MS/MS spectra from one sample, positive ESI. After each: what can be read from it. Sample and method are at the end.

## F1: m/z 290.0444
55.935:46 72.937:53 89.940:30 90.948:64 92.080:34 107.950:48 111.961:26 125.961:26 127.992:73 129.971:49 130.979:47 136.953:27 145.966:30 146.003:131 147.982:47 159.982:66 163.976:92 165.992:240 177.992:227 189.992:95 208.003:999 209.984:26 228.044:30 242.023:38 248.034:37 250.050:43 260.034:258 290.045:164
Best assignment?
Reads as iron adduct ion (FeC10H18O6+). (p = 0.82). RT = 7.9 min

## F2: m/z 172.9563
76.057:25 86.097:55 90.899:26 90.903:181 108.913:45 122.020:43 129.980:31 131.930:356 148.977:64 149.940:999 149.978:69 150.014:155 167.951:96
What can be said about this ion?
Likely inorganic or metal-containing ion. (p = 0.80). RT = 7.9 min

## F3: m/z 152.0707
59.073:31 92.900:136 107.960:46 110.060:624[C6H8NO+] 133.926:68 134.060:40[C8H8NO+] 152.071:999[C8H10NO2+ precursor]
What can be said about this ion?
Likely Acetaminophen, CC(=O)Nc1ccc(O)cc1 (C8H9NO2, [M+H]+). (p = 0.72). RT = 7.9 min.
Candidates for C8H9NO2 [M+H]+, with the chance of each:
- 72% Acetaminophen, CC(=O)Nc1ccc(O)cc1
- 28% something else

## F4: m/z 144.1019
60.045:240[C2H6NO+] 70.065:43[C4H8N+] 72.081:50[C4H10N+] 84.044:101[C4H6NO+] 84.081:192[C5H10N+] 84.960:293 85.028:156[C4H5O2+] 85.065:134[C5H9O+] 98.060:258[C5H8NO+] 98.096:149[C6H12N+] 102.091:231[C5H12NO+] 102.955:30 102.970:85 103.076:31[C5H11O2+] 116.972:186 117.003:258 117.980:63 120.965:273 126.055:82 126.091:192[C7H12NO+] 127.095:72 144.102:999[C7H14NO2+ precursor]
Which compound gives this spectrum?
Ion formula C7H14NO2+; adduct and structure open. (p = 0.92). RT = 7.9 min

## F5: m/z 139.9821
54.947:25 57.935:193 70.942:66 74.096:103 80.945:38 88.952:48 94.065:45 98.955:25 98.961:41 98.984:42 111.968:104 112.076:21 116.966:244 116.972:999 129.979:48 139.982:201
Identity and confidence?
Likely inorganic or metal-containing ion. (p = 0.80). RT = 8.0 min

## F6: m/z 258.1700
58.065:349[C3H8N+] 70.065:50[C4H8N+] 102.138:48 123.117:185[C9H15+] 187.829:62 258.170:999[C13H24NO4+ precursor]
Annotation?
Likely formula C13H23NO4 ([M+H]+, ion C13H24NO4+). (p = 0.71). RT = 8.0 min.
Candidates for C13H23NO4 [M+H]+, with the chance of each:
- 7% 4-oxo-4-(2,2,6,6-tetramethylpiperidin-4-yl)oxybutanoic acid, CC1(C)CC(OC(=O)CCC(=O)O)CC(C)(C)N1
- 4% COC(=O)CC(=O)OC1CC(C)(C)NC(C)(C)C1
- 3% CCOC(=O)C(CC)N1CC(C(O)CC)CC1=O (in silico)
- 86% something else

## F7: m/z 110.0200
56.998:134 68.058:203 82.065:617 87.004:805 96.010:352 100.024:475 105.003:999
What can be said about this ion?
Reads as magnesium adduct ion (MgC2H4N3O+). A better scan would help confirm this. (p = 0.90). RT = 7.9 min

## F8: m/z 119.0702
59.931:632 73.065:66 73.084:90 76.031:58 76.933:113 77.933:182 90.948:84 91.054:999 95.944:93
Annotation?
Best ion formula, uncertain: C5H11O3+. This ion alone may not settle the call. Some main peaks are unassigned, so the spectrum may be mixed. RT = 7.9 min

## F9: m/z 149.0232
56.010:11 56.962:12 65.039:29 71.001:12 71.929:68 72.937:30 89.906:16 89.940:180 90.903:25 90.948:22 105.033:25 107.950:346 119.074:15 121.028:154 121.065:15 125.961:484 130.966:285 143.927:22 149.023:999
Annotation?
Likely inorganic or metal-containing ion. (p = 0.80). RT = 7.9 min

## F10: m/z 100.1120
53.039:25 55.055:658[C4H7+] 56.050:181[C3H6N+] 57.070:122[C4H9+] 57.935:37 58.065:176[C3H8N+] 58.998:97 59.049:56 59.931:28 72.044:74 72.081:217[C4H10N+] 76.029:23 77.008:101 77.012:36 79.996:22 82.014:67 82.065:75 83.049:31 83.085:219[C6H11+] 88.004:182 89.002:228 95.018:31 96.926:22 97.010:252 98.007:291 100.112:999[C6H14N+ precursor]
Best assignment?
[M+H]+ of C6H13N; best candidate, uncertain: Cyclohexylamine, NC1CCCCC1. Class: Organonitrogen compounds. (p = 0.55). RT = 8.0 min.
Candidates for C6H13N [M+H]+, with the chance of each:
- 55% Cyclohexylamine, NC1CCCCC1
- 45% something else

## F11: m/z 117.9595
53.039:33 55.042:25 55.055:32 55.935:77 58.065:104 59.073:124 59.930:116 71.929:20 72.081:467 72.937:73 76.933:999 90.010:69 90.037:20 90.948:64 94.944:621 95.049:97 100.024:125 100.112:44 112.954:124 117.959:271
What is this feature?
Likely inorganic or metal-containing ion. (p = 0.80). RT = 7.9 min

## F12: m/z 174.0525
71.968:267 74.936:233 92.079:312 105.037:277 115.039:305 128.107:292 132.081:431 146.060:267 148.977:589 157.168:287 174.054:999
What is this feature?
Ion formula C8H9NNaO2+; adduct and structure open. This ion alone may not settle the call. RT = 8.0 min

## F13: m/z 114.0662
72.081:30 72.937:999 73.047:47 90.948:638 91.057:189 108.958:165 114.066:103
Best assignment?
Best ion formula, uncertain: C4H8N3O+. The call may need more than this one scan. Some main peaks are unassigned, so the spectrum may be mixed. RT = 7.9 min

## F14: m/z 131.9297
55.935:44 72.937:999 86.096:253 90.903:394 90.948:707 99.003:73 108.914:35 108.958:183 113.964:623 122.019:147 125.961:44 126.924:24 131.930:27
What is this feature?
Likely inorganic or metal-containing ion. (p = 0.80). RT = 7.9 min

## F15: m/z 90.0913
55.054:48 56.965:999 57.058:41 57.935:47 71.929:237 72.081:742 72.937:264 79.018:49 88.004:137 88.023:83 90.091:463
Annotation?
Ion formula C4H12NO+; adduct and structure open. Some main peaks are unassigned, so the spectrum may be mixed. RT = 8.0 min

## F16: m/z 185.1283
56.949:27 94.861:29 98.060:31 100.076:55[C5H10NO+] 123.074:29 125.107:345[C7H13N2+] 126.091:999[C7H12NO+ (piece *CCCN1CCCC1=O)] 130.858:31 141.139:50[C8H17N2+] 143.118:167[C7H15N2O+] 185.129:351[C9H17N2O2+ precursor]
What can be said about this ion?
Likely N-[3-(2-oxopyrrolidin-1-yl)propyl]acetamide, CC(=O)NCCCN1CCCC1=O (C9H16N2O2, [M+H]+). Class: Pyrrolidines. (p = 0.75). RT = 8.0 min.
Candidates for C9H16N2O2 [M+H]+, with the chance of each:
- 75% N-[3-(2-oxopyrrolidin-1-yl)propyl]acetamide, CC(=O)NCCCN1CCCC1=O
- 25% something else

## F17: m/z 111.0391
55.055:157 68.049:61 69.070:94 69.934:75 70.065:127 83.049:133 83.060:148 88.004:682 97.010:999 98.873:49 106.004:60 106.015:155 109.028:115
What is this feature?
Formula: undetermined. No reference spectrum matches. RT = 8.0 min

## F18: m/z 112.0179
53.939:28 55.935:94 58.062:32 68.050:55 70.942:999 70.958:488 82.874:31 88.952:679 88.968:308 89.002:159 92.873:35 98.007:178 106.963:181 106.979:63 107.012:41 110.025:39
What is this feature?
Likely inorganic or metal-containing ion. (p = 0.80). RT = 7.9 min

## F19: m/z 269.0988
55.935:23 57.045:21 75.055:308[C2H7N2O+] 83.024:39 85.040:22 98.071:59[C4H8N3+] 124.051:26 126.066:155[C5H8N3O+] 141.077:21 142.061:283[C5H8N3O2+] 152.046:46[C6H6N3O2+] 166.061:50[C7H8N3O2+] 168.041:94[C6H6N3O3+] 169.072:129[C6H9N4O2+] 183.088:373[C7H11N4O2+] 195.051:342[C7H7N4O3+] 197.014:24 209.067:999[C8H9N4O3+] 212.077:25 226.093:808[C8H12N5O3+] 252.072:21 269.099:119[C9H13N6O4+ precursor]
What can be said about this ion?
Likely formula C9H12N6O4 ([M+H]+, ion C9H13N6O4+). (p = 0.88). RT = 8.0 min

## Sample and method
Source: Homo sapiens
Sample metadata: method: LC-MS/MS positive, data-dependent MS2 setting IE1; material: plasma
Data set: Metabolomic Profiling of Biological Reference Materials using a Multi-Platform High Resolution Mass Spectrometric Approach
